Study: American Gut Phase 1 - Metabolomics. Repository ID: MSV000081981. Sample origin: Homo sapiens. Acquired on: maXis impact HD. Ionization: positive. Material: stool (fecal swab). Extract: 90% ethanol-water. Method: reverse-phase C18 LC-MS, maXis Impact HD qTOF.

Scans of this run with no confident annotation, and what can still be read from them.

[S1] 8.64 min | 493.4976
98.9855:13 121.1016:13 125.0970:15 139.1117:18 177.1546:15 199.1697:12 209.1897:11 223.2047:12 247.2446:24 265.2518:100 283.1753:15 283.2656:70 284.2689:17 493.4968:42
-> Best ion formula, uncertain: C33H65O2+.

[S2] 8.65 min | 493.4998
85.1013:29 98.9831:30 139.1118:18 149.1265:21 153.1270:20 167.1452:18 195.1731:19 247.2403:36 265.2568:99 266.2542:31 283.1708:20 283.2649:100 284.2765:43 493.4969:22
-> Small ions: 139.1118 C9H15O+, 85.1013 C6H13+. No formula scored well. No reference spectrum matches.

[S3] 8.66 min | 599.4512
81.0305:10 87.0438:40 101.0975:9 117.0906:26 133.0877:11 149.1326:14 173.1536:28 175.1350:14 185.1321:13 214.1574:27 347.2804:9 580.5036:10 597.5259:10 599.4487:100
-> Best ion formula, uncertain: C32H64NaO8+. Another ion of the same compound would help confirm this.

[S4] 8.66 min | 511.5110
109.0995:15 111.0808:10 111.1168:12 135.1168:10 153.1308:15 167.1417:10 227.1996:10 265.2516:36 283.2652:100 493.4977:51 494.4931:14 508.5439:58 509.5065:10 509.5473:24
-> Mass differences fit H2O to 493.4977. Small ions: 135.1168 C10H15+, 111.1168 C8H15+, 111.0808 C7H11O+. No formula scored well. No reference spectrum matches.

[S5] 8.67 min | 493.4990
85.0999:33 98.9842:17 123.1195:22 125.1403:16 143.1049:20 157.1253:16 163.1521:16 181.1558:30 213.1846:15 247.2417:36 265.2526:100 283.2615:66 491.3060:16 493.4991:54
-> Best ion formula, uncertain: C33H65O2+.

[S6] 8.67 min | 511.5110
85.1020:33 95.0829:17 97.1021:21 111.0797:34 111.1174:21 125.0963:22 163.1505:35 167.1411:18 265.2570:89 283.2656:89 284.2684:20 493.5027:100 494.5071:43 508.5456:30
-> Small ions: 125.0963 C8H13O+, 111.1174 C8H15+, 85.1020 C6H13+. No formula scored well. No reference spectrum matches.

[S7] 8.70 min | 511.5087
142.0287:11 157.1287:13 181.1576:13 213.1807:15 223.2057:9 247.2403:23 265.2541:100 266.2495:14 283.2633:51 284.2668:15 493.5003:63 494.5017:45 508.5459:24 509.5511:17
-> Best ion formula, uncertain: C33H67O3+.

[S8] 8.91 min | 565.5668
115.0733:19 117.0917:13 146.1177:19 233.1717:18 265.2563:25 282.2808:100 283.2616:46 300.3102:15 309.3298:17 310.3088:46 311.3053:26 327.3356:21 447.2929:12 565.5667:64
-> Best ion formula, uncertain: C36H73N2O2+. A better scan would help confirm this.
